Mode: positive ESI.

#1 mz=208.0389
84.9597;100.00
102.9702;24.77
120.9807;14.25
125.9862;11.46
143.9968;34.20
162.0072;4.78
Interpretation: Reads as calcium adduct ion (CaC7H10N3O2+). tR 215 s.

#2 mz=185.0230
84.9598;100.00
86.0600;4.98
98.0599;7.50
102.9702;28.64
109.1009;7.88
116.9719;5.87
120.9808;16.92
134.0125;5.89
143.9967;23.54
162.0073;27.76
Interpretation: Reads as calcium adduct ion (CaC5H9N2O3+). tR 212 s.

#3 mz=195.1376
81.0336;30.48 (C5H5O+ loss of C7H14O)
119.0855;10.02 (C9H11+ loss of C3H8O2)
121.1011;32.51 (C9H13+ loss of C3H6O2)
135.1167;15.31 (C10H15+ loss of C2H4O2)
137.0960;53.50 (C9H13O+ loss of C3H6O)
138.0660;100.00
149.1324;10.86 (C11H17+ loss of CH2O2)
177.0547;11.55
177.1272;16.55 (C12H17O+ loss of H2O)
195.1376;18.92 (C12H19O2+ (precursor))
Interpretation: Likely formula C12H18O2 ([M+H]+, ion C12H19O2+). tR 186 s.

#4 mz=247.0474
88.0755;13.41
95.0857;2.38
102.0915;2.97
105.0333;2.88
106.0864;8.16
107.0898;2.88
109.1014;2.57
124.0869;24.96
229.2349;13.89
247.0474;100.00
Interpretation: Ion formula C13H8N2NaO2+; adduct and structure open. This ion alone may not settle the call. tR 201 s.

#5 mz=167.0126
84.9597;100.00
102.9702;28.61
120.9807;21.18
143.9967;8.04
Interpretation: Likely inorganic or metal-containing ion. tR 180 s.

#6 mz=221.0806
90.9767;24.45
105.0699;5.99 (C8H9+ loss of C4H4O4)
119.0852;9.78 (C9H11+ loss of C3H2O4)
121.1010;10.39 (C9H13+ loss of C3O4)
133.0646;22.17 (C9H9O+ loss of C3H4O3)
147.0804;11.60 (C10H11O+ loss of C2H2O3)
159.0804;6.71 (C11H11O+ loss of CH2O3)
165.0913;8.37 (C10H13O2+ loss of C2O2)
175.0750;19.54 (C11H11O2+ loss of CH2O2)
221.0809;100.00 (C12H13O4+ (precursor))
Interpretation: Likely formula C12H12O4 ([M+H]+, ion C12H13O4+). tR 194 s.

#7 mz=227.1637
81.0700;30.32 (C6H9+ loss of C7H14O3)
90.9766;100.00
95.0855;46.61 (C7H11+ loss of C6H12O3)
107.0855;22.82 (C8H11+ loss of C5H12O3)
149.1325;24.46 (C11H17+ loss of C2H6O3)
173.1325;17.55 (C13H17+ loss of 3 H2O)
191.1431;27.15 (C13H19O+ loss of 2 H2O)
209.0628;48.45
209.1537;41.23 (C13H21O2+ loss of H2O)
225.0660;39.96
Interpretation: Likely formula C13H22O3 ([M+H]+, ion C13H23O3+). tR 202 s.

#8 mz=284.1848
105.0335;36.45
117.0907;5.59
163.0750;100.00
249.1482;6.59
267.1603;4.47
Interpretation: Tentative composition C15H26NO4+. Some main peaks are unassigned, so the spectrum may be mixed. tR 209 s.

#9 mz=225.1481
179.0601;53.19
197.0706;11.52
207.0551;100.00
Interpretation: Ion formula C13H21O3+; adduct and structure open. A better scan would help confirm this. tR 206 s.

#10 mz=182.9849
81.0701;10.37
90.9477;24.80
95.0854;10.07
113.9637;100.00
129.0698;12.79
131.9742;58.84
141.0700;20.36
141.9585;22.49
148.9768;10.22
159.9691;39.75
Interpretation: Likely inorganic or metal-containing ion. tR 202 s.

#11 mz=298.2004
99.0802;7.39 (C6H11O+ loss of C10H17NO3)
109.1011;50.68 (C8H13+ loss of C8H15NO4)
115.0389;18.76 (C5H7O3+ loss of C11H21NO)
123.1170;7.42 (C9H15+ loss of C7H13NO4)
132.0654;7.49 (C5H10NO3+ loss of C11H18O)
149.1320;12.77 (C11H17+ loss of C5H11NO4)
167.1430;100.00 (C11H19O+ loss of C5H9NO3)
229.0748;9.11
247.0850;22.66
298.1995;25.93 (C16H28NO4+ (precursor))
Interpretation: Tentative composition C16H28NO4+. tR 189 s.

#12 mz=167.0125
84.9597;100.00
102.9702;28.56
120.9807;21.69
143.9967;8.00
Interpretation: Likely inorganic or metal-containing ion. tR 210 s.

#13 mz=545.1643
117.0334;9.25 (C8H5O+)
145.0283;50.00 (C9H5O2+)
177.0545;100.00 (C10H9O3+)
191.0700;20.47 (C11H11O3+)
Interpretation: Tentatively 3,5-Diferuloylquinic acid, COc1cc(C=CC(=O)OC2CC(O)(C(=O)O)CC(OC(=O)C=Cc3ccc(O)c(OC)c3)C2O)ccc1O or a related isomer (C27H28O12, [M+H]+). tR 187 s.
Ranked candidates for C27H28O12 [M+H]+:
- COc1ccc(C=CC(=O)OC2CC(O)(C(=O)O)CC(O)C2OC(=O)C=Cc2ccc(O)c(OC)c2)cc1O: 22%
- 4,5-Diferuloylquinic acid, COc1cc(C=CC(=O)OC2CC(O)(C(=O)O)CC(O)C2OC(=O)C=Cc2ccc(O)c(OC)c2)ccc1O: 6%
- 3,5-Diferuloylquinic acid, COc1cc(C=CC(=O)OC2CC(O)(C(=O)O)CC(OC(=O)C=Cc3ccc(O)c(OC)c3)C2O)ccc1O: 3%
- none of these: 69%

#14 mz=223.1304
87.0442;100.00 (C4H7O2+ loss of C7H13NaO)
88.0475;59.23
95.0856;16.27 (C7H11+ loss of C4H9NaO3)
107.0853;21.22 (C8H11+ loss of C3H9NaO3)
109.1009;14.10 (C8H13+ loss of C3H7NaO3)
111.0803;20.18 (C7H11O+ loss of C4H9NaO2)
121.1013;8.68 (C9H13+ loss of C2H7NaO3)
139.0754;14.98 (C8H11O2+ loss of C3H9NaO)
147.1171;8.70 (C11H15+ loss of H5NaO3)
223.1313;77.78 (C11H20NaO3+ (precursor))
Interpretation: Likely formula C11H20O3 ([M+Na]+, ion C11H20NaO3+). This ion alone may not settle the call. tR 202 s.

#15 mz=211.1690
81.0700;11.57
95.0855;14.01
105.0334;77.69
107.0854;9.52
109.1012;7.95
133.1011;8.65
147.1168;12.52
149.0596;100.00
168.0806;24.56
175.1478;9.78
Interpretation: Ion formula C13H23O2+; adduct and structure open. Some main peaks are unassigned, so the spectrum may be mixed. tR 186 s.

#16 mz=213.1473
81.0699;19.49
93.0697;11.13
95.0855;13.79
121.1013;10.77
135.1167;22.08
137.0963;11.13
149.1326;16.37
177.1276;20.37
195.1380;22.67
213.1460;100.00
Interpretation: Losses from the precursor: H2O to 195.1380, CH2O2 + H2O to 149.1326. Small ions: 149.1326 C11H17+, 137.0963 C9H13O+, 135.1167 C10H15+, 121.1013 C9H13+, 95.0855 C7H11+, 93.0697 C7H9+, 81.0699 C6H9+. No formula scored well. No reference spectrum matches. tR 194 s.

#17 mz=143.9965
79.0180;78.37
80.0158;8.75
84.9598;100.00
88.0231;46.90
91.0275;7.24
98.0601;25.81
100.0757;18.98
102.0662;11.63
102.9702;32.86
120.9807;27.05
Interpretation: Reads as calcium adduct ion (CaC3H6NO3+). tR 219 s.

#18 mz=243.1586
81.0700;33.89 (C6H9+ loss of C7H14O4)
95.0854;42.85 (C7H11+ loss of C6H12O4)
109.1010;16.67 (C8H13+ loss of C5H10O4)
119.0855;21.39 (C9H11+ loss of C4H12O4)
123.0804;18.84 (C8H11O+ loss of C5H12O3)
133.1009;20.57 (C10H13+ loss of C3H10O4)
161.1323;87.50 (C12H17+ loss of CH6O4)
179.1425;44.97 (C12H19O+ loss of CH2O2 + H2O)
189.1270;32.08 (C13H17O+ loss of 3 H2O)
243.1592;100.00 (C13H23O4+ (precursor))
Interpretation: Tentatively the lipid FA 13:2;O2 (C13H22O4, [M+H]+). tR 214 s.

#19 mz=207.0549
179.0603;100.00 (C12H7N2+ loss of CO)
197.0708;31.05
207.0550;11.11 (C13H7N2O+ (precursor))
Interpretation: Likely phenazine-1-carboxylic acid, O=C(O)c1cccc2nc3ccccc3nc12 (C13H8N2O2, [M+H-H2O]+). tR 201 s.
Ranked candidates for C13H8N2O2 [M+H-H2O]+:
- phenazine-1-carboxylic acid, O=C(O)c1cccc2nc3ccccc3nc12: 88%
- none of these: 12%

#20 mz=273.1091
81.0700;13.59 (C6H9+ loss of C8H9NaO4)
94.9234;6.14
95.0854;13.65 (C7H11+ loss of C7H7NaO4)
109.1011;11.04 (C8H13+ loss of C6H5NaO4)
121.1014;8.34 (C9H13+ loss of C5H5NaO4)
130.0705;6.30
147.1167;8.62 (C11H15+ loss of C3H3NaO4)
228.1952;12.66
273.1089;100.00 (C14H18NaO4+ (precursor))
Interpretation: Tentative composition C14H18NaO4+. tR 220 s.
Ranked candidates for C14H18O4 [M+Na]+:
- 3-Methylbut-2-en-1-yl 3,4-dimethoxybenzoate, COc1ccc(C(=O)OCC=C(C)C)cc1OC: 12%
- none of these: 88%

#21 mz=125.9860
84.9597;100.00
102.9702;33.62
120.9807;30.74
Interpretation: Reads as calcium adduct ion (CaC3H4NO2+). tR 207 s.

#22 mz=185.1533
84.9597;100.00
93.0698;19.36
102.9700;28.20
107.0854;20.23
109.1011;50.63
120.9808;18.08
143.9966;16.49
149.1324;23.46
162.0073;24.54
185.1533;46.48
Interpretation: Likely formula C11H20O2 ([M+H]+, ion C11H21O2+). tR 209 s.

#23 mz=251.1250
93.0697;0.60 (C7H9+ loss of C5H11NaO4)
99.0437;0.60 (C5H7O2+ loss of C7H13NaO2)
107.0853;1.70 (C8H11+ loss of C4H9NaO4)
121.1013;0.73 (C9H13+ loss of C3H7NaO4)
123.0804;0.50 (C8H11O+ loss of C4H9NaO3)
135.0802;0.89 (C9H11O+ loss of C3H9NaO3)
233.1532;0.95
251.1252;100.00 (C12H20NaO4+ (precursor))
Interpretation: Tentative composition C12H20NaO4+. A better scan would help confirm this. tR 192 s.

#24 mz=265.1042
93.0706;2.84 (C7H9+ loss of C5H9NaO5)
107.0857;2.94 (C8H11+ loss of C4H7NaO5)
109.1004;3.27 (C8H13+ loss of C4H5NaO5)
193.2156;2.50
247.1686;4.86
265.1035;100.00 (C12H18NaO5+ (precursor))
Interpretation: Likely formula C12H18O5 ([M+Na]+, ion C12H18NaO5+). A better scan would help confirm this. tR 196 s.

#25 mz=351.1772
90.9766;0.91
147.0439;3.80 (C9H7O2+)
269.2275;0.75
295.1170;0.88
298.2614;0.76
351.1775;100.00 (C17H28NaO6+ (precursor))
Interpretation: Likely formula C17H28O6 ([M+Na]+, ion C17H28NaO6+). This ion alone may not settle the call. tR 225 s.

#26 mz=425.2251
90.9766;3.82
113.0596;20.23 (C6H9O2+)
277.1524;2.47 (C13H22N2NaO3+ loss of C6H12O4)
337.2094;5.97 (C16H30N2NaO4+ loss of C3H4O3)
339.1889;44.07 (C15H28N2NaO5+ loss of C4H6O2)
381.2359;3.21 (C18H34N2NaO5+ loss of CO2)
425.2255;100.00 (C19H34N2NaO7+ (precursor))
Interpretation: Likely formula C19H34N2O7 ([M+Na]+, ion C19H34N2NaO7+). tR 224 s.
Ranked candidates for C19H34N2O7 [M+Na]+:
- C=C(C)C(=O)OCCOC(=O)NCC(C)(C)CC(C)CCNC(=O)OCCO: 11%
- C=C(C)C(=O)OCCOC(=O)NCCC(C)CC(C)(C)CNC(=O)OCCO: 9%
- C=C(C)C(=O)OCCOC(=O)NCC(C)CC(C)(C)CCNC(=O)OCCO (in silico): 7%
- C=C(C)C(=O)OCCOC(=O)NCCC(C)(C)CC(C)CNC(=O)OCCO (in silico): 6%
- none of these: 67%

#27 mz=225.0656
179.0601;10.77 (C12H7N2+ loss of CH2O2)
197.0707;2.30 (C12H9N2O+ loss of CO)
207.0551;21.19 (C13H7N2O+ loss of H2O)
225.0657;100.00 (C13H9N2O2+ (precursor))
Interpretation: Likely phenazine-1-carboxylic acid, O=C(O)c1cccc2nc3ccccc3nc12 (C13H8N2O2, [M+H]+). tR 198 s.
Ranked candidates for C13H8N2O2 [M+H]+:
- phenazine-1-carboxylic acid, O=C(O)c1cccc2nc3ccccc3nc12: 90%
- none of these: 10%

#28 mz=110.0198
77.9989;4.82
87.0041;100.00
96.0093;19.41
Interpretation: Reads as magnesium adduct ion (MgC2H4N3O+). tR 181 s.

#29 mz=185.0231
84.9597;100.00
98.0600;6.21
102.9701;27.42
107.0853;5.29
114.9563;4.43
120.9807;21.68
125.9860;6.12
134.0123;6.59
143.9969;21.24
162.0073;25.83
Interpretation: Reads as calcium adduct ion (CaC5H9N2O3+). tR 190 s.

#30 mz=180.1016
89.0595;2.66
97.9913;12.07
116.0015;13.37
134.0120;3.31
137.0473;19.41 (C7H7NO2+•)
152.0705;66.55 (C8H10NO2+ loss of C2H4)
165.0786;18.80 (C9H11NO2+•)
180.1016;100.00 (C10H14NO2+ (precursor))
Interpretation: Tentatively ethyl 4-(methylamino)benzoate, CCOC(=O)c1ccc(NC)cc1 (C10H13NO2, [M+H]+). Likely class: Benzene and substituted derivatives. tR 221 s.
Ranked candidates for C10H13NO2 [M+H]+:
- ethyl 4-(methylamino)benzoate, CCOC(=O)c1ccc(NC)cc1: 52%
- none of these: 48%

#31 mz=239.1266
81.0700;18.75 (C6H9+ loss of C7H10O4)
95.0856;22.00 (C7H11+ loss of C6H8O4)
105.0334;100.00 (C7H5O+ loss of C6H14O3)
107.0855;15.00 (C8H11+ loss of C5H8O4)
109.1008;16.64 (C8H13+ loss of C5H6O4)
161.1326;18.01 (C12H17+ loss of CH2O4)
163.0752;64.50 (C10H11O2+ loss of C3H8O2)
198.1847;21.07
221.1537;21.04
239.1248;21.85 (C13H19O4+ (precursor))
Interpretation: Tentative composition C13H19O4+. A better scan would help confirm this. tR 219 s.

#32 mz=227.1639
81.0700;27.03 (C6H9+ loss of C7H14O3)
90.9766;100.00
95.0854;31.93 (C7H11+ loss of C6H12O3)
107.0854;23.07 (C8H11+ loss of C5H12O3)
133.1009;47.19 (C10H13+ loss of C3H10O3)
149.1325;24.27 (C11H17+ loss of C2H6O3)
163.1477;21.11 (C12H19+ loss of CH2O2 + H2O)
173.1323;45.14 (C13H17+ loss of 3 H2O)
191.1429;28.74 (C13H19O+ loss of 2 H2O)
209.1534;45.24 (C13H21O2+ loss of H2O)
Interpretation: Likely formula C13H22O3 ([M+H]+, ion C13H23O3+). tR 222 s.
Ranked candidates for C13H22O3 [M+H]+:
- tridecane-2,7,12-trione, CC(=O)CCCCC(=O)CCCCC(C)=O: 21%
- none of these: 79%

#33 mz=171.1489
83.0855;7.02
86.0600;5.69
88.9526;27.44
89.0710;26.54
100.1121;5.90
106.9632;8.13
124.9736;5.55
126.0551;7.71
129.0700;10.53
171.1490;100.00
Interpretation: Likely formula C9H18N2O ([M+H]+, ion C9H19N2O+). tR 193 s.

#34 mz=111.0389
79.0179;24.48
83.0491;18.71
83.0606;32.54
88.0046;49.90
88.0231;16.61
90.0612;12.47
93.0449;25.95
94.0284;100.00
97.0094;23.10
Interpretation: No formula scored well. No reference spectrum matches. tR 217 s.

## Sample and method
Organism or sample type: Homo sapiens
Instrument: Q Exactive
Preparation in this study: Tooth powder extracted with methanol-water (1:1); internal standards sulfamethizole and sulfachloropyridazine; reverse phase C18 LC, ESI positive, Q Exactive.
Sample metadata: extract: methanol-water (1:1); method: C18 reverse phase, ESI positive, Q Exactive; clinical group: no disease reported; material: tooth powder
Dataset: phase2 1000 teeth
